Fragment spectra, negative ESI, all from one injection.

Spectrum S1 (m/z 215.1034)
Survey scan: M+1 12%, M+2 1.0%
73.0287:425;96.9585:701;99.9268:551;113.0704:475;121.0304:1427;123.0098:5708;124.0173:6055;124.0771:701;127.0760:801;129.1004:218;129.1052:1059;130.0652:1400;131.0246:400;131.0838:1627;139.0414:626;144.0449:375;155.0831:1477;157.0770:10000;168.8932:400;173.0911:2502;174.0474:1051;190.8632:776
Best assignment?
The ion is C9H15N2O4-. Likely class: Carboxylic acids and derivatives. This scan alone may not settle the call. RT 98 s. CE 15.
Annotated peaks: m/z 73.0287 C3H5O2- (C6H10N2O2 lost); m/z 121.0304 C7H5O2- (C2H10N2O2 lost); m/z 124.0771 C7H10NO- (C2H5NO3 lost); m/z 127.0760 C7H11O2- (C2H4N2O2 lost); m/z 131.0838 C5H11N2O2- (C4H4O2 lost); m/z 139.0414 C7H7O3- (C2H8N2O lost); m/z 155.0831 C7H11N2O2- (C2H4O2 lost)

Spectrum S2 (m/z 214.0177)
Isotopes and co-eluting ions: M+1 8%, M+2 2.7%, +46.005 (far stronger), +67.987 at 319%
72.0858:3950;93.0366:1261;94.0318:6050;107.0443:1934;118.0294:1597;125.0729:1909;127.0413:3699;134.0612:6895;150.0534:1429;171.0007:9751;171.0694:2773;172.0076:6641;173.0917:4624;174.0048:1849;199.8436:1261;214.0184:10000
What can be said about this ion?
C8H8NO4S-; most likely C8H9NO4S as [M-H]-. No structure assigned. This scan alone may not settle the call. RT 78 s. CE 15.
Annotated peaks: m/z 118.0294 C7H4NO- (CH4O3S lost); m/z 127.0413 C6H7O3- (C2HNOS lost); m/z 134.0612 C8H8NO- (SO3 lost); m/z 172.0076 C6H6NO3S- (C2H2O lost); m/z 214.0184 C8H8NO4S- precursor
Possible structures for C8H9NO4S [M-H]- (probability): 0.33 4-acetamidobenzenesulfonic acid, CC(=O)Nc1ccc(S(=O)(=O)O)cc1; 0.04 methyl 4-sulfamoylbenzoate, COC(=O)c1ccc(S(N)(=O)=O)cc1; 0.63 something else

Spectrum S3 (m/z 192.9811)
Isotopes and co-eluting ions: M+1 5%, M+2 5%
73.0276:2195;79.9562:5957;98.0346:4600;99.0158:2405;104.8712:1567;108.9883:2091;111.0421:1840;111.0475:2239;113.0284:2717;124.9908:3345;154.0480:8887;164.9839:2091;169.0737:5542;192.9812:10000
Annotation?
The ion is C5H5O6S-. This scan alone may not settle the call. Much of the strong signal is not assigned to this ion. RT 81 s. CE 15.

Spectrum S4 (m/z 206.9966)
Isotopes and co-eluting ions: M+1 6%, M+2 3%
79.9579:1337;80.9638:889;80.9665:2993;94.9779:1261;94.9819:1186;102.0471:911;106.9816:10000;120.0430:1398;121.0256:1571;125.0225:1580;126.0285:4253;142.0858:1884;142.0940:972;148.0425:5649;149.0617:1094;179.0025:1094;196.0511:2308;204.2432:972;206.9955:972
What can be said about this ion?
The ion is C6H7O6S-. This scan alone may not settle the call. Much of the strong signal is not assigned to this ion. RT 118 s. CE 15.

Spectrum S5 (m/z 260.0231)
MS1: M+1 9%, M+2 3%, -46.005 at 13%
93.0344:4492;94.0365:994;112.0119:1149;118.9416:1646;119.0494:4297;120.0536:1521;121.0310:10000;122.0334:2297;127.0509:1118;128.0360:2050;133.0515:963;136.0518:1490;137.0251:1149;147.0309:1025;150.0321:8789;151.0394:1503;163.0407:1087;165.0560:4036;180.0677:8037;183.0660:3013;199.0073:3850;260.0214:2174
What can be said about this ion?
Tentative composition C9H10NO6S-. RT 82 s. CE 15.
Annotated peaks: m/z 93.0344 C6H5O- (C3H5NO5S lost); m/z 119.0494 C8H7O- (CH3NO5S lost); m/z 121.0310 C7H5O2- (C2H5NO4S lost); m/z 128.0360 C5H6NO3- (C4H4O3S lost); m/z 137.0251 C7H5O3- (C2H5NO3S lost); m/z 147.0309 C5H7O5- (C4H3NOS lost); m/z 151.0394 C8H7O3- (CH3NO3S lost); m/z 163.0407 C9H7O3- (H3NO3S lost); m/z 165.0560 C9H9O3- (HNO3S lost); m/z 180.0677 C9H10NO3- (SO3 lost); m/z 199.0073 C8H7O4S- (CH3NO2 lost); m/z 260.0214 C9H10NO6S- precursor

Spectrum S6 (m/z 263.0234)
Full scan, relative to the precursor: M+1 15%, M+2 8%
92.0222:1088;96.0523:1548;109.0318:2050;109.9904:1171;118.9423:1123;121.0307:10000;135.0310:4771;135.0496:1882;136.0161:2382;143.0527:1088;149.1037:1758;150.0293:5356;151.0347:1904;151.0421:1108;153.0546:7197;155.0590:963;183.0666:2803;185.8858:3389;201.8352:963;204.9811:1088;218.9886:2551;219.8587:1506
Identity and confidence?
Losses from the precursor: SO3 to 183.0666. RT 85 s. CE 15.

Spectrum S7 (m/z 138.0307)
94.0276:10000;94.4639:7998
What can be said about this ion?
The ion is C5H4N3O2-. Possibly formed in the source. Much of the strong signal is not assigned to this ion. RT 102 s. CE 15.

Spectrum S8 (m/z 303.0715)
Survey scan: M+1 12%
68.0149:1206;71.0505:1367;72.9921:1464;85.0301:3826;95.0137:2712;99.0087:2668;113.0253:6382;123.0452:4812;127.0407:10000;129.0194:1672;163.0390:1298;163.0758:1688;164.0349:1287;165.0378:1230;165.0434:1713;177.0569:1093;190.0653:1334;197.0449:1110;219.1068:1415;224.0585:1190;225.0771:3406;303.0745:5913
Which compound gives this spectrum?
Tentative composition C12H15O9-. RT 119 s. CE 15.
Annotated peaks: m/z 71.0505 C4H7O-; m/z 72.9921 C2HO3-; m/z 85.0301 C4H5O2-; m/z 95.0137 C5H3O2-; m/z 99.0087 C4H3O3-; m/z 113.0253 C5H5O3- (C7H10O6 lost); m/z 123.0452 C7H7O2- (C5H8O7 lost); m/z 127.0407 C6H7O3- (C6H8O6 lost); m/z 129.0194 C5H5O4- (C7H10O5 lost); m/z 163.0390 C9H7O3- (C3H8O6 lost); m/z 163.0758 C10H11O2- (C2H4O7 lost); m/z 177.0569 C10H9O3- (C2H6O6 lost); m/z 197.0449 C9H9O5- (C3H6O4 lost); m/z 225.0771 C11H13O5- (CH2O4 lost); m/z 303.0745 C12H15O9- precursor
Possible structures for C12H16O9 [M-H]- (probability): 0.15 Cc1oc(C)c(OC2OC(C(=O)O)C(O)C(O)C2O)c1O; 0.85 something else

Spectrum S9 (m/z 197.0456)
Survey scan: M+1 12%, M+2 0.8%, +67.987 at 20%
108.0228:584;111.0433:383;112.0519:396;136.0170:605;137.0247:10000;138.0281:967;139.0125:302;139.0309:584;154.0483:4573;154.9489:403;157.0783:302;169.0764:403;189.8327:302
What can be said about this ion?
The ion is C9H9O5-. This scan alone may not settle the call. RT 101 s. CE 15.
Annotated peaks: m/z 137.0247 C7H5O3- (C2H4O2 lost)

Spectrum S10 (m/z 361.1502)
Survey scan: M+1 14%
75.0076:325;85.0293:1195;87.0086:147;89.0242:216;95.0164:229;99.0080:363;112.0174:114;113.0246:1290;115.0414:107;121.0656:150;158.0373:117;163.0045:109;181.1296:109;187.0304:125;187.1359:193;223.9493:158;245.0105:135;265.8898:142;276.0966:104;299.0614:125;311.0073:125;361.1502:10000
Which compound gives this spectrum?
Tentative composition C16H25O9-. RT 138 s. CE 15.
Annotated peaks: m/z 75.0076 C2H3O3-; m/z 85.0293 C4H5O2-; m/z 87.0086 C3H3O3-; m/z 89.0242 C3H5O3-; m/z 99.0080 C4H3O3-; m/z 113.0246 C5H5O3-; m/z 115.0414 C5H7O3-; m/z 121.0656 C8H9O-; m/z 361.1502 C16H25O9- precursor

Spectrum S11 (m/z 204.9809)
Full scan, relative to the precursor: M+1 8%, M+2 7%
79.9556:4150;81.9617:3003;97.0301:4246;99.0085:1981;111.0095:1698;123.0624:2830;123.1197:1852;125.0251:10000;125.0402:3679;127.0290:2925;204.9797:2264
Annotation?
C6H5O6S-; most likely C6H6O6S as [M-H]-. No structure assigned. RT 93 s. CE 15.

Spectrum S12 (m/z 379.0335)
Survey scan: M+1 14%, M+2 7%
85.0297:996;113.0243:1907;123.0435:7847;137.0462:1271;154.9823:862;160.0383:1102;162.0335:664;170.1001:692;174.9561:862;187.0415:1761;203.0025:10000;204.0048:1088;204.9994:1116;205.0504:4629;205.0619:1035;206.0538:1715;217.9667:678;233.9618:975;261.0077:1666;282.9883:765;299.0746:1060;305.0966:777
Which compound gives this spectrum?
Tentative composition C13H15O11S-. RT 131 s. CE 15.
Annotated peaks: m/z 85.0297 C4H5O2-; m/z 113.0243 C5H5O3-; m/z 137.0462 C4H9O5-; m/z 174.9561 CH3O8S-; m/z 187.0415 C11H7O3- (C2H8O8S lost); m/z 203.0025 C7H7O5S- (C6H8O6 lost); m/z 204.9994 C6H5O8- (C7H10O3S lost); m/z 205.0504 C11H9O4- (C2H6O7S lost); m/z 261.0077 C9H9O7S- (C4H6O4 lost)

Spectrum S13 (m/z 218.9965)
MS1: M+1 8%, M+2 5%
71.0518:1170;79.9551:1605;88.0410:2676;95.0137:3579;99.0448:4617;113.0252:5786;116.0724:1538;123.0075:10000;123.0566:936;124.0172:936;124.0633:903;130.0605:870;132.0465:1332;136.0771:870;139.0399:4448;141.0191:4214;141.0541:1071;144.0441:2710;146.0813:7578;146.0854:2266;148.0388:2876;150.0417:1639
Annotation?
Tentative composition C7H7O6S-. RT 114 s. CE 15.
Annotated peaks: m/z 95.0137 C5H3O2- (C2H4O4S lost); m/z 99.0448 C5H7O2- (C2O4S lost); m/z 113.0252 C5H5O3- (C2H2O3S lost); m/z 139.0399 C7H7O3- (SO3 lost); m/z 141.0191 C6H5O4- (CH2O2S lost)
Possible structures for C7H8O6S [M-H]- (probability): 0.12 Methylpyrogallol sulfate 2, COc1cccc(OS(=O)(=O)O)c1O; 0.05 2-methylpyrogallol sulfate, COc1c(O)cccc1OS(=O)(=O)O; 0.03 COC(=O)C1SC=C(O)C1(O)C(=O)O; 0.80 something else

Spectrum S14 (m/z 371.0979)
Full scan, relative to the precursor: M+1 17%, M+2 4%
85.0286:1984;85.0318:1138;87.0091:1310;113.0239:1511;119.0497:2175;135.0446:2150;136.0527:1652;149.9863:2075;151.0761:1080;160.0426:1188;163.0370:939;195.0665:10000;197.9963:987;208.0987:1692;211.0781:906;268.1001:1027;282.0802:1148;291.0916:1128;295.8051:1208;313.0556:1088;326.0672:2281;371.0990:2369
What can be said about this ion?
C16H19O10-; most likely C16H20O10 as [M-H]-. No structure assigned. RT 131 s. CE 15.
Annotated peaks: m/z 85.0286 C4H5O2-; m/z 87.0091 C3H3O3-; m/z 113.0239 C5H5O3-; m/z 119.0497 C8H7O-; m/z 135.0446 C8H7O2-; m/z 151.0761 C9H11O2-; m/z 195.0665 C10H11O4- (C6H8O6 lost); m/z 211.0781 C14H11O2- (C2H8O8 lost); m/z 313.0556 C13H13O9- (C3H6O lost); m/z 371.0990 C16H19O10- precursor

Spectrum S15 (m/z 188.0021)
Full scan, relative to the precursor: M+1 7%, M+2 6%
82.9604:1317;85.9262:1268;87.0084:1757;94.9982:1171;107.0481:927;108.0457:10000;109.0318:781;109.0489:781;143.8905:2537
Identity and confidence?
Tentative composition C6H6NO4S-. RT 90 s. CE 15.
Annotated peaks: m/z 87.0084 C3H3O3- (C3H3NOS lost); m/z 108.0457 C6H6NO- (SO3 lost)

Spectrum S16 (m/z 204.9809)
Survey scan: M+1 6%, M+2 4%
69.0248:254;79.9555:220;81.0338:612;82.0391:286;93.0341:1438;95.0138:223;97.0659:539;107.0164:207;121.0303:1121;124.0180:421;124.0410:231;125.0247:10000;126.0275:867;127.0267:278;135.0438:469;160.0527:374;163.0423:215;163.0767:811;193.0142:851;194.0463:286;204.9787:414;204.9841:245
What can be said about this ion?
C6H5O6S-; most likely C6H6O6S as [M-H]-. No structure assigned. This scan alone may not settle the call. RT 127 s. CE 15.
Annotated peaks: m/z 81.0338 C5H5O- (CO5S lost); m/z 125.0247 C6H5O3- (SO3 lost)

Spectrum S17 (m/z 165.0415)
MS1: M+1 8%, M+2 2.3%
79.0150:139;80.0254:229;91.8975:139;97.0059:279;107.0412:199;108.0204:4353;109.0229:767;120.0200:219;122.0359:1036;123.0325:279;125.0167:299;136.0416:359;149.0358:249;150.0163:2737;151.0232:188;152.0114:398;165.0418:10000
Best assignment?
Tentatively 1-Methylxanthine, Cn1c(=O)[nH]c2nc[nH]c2c1=O (C6H6N4O2, [M-H]-). This scan alone may not settle the call. RT 104 s. CE 15.
Annotated peaks: m/z 80.0254 C3H2N3- (C3H3NO2 lost); m/z 108.0204 C4H2N3O- (C2H3NO lost); m/z 122.0359 C5H4N3O- (HNCO lost); m/z 165.0418 C6H5N4O2- precursor
Possible structures for C6H6N4O2 [M-H]- (probability): 0.52 1-Methylxanthine, Cn1c(=O)[nH]c2nc[nH]c2c1=O; 0.25 3-imino-5-methylpyrrolo[3,4-c]pyrazole-4,6-diol, Cn1c(O)c2c(c1O)C(=N)N=N2; 0.23 something else

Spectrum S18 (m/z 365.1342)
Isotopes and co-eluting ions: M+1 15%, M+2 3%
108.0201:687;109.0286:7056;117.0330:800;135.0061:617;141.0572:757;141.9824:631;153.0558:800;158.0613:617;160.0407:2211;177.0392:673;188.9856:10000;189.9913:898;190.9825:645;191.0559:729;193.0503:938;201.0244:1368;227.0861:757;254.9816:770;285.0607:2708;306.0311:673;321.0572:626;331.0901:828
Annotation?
The ion is C17H21N2O7-. This scan alone may not settle the call. Much of the strong signal is not assigned to this ion. RT 113 s. CE 15.

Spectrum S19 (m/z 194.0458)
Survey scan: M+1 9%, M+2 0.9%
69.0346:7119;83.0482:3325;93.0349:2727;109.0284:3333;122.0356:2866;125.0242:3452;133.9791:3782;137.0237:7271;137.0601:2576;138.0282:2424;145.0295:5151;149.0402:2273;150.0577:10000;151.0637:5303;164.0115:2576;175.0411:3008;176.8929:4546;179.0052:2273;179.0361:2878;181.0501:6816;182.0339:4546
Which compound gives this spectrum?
C9H8NO4-; most likely C9H9NO4 as [M-H]-. No structure assigned. RT 127 s. CE 15.

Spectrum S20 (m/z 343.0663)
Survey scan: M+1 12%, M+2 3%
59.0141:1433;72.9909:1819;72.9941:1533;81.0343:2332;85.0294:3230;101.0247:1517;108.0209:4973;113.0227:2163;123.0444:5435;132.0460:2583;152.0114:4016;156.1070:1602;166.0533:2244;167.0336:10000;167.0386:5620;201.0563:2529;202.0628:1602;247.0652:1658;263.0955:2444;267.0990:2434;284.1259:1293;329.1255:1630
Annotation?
Tentative composition C14H15O10-. RT 123 s. CE 15.

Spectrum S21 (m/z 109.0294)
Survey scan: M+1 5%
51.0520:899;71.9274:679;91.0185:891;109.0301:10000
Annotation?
C6H5O2-; most likely C6H6O2 as [M-H]-. No structure assigned. RT 130 s. CE 15.

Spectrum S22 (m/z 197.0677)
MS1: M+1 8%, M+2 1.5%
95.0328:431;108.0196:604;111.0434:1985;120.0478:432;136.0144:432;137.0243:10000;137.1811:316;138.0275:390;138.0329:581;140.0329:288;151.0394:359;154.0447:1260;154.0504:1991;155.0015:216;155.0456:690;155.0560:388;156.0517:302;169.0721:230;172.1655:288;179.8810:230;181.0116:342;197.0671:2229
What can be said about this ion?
The ion is C7H9N4O3-. This scan alone may not settle the call. RT 109 s. CE 15.

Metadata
Acquired on: Waters SYNAPT G2-S
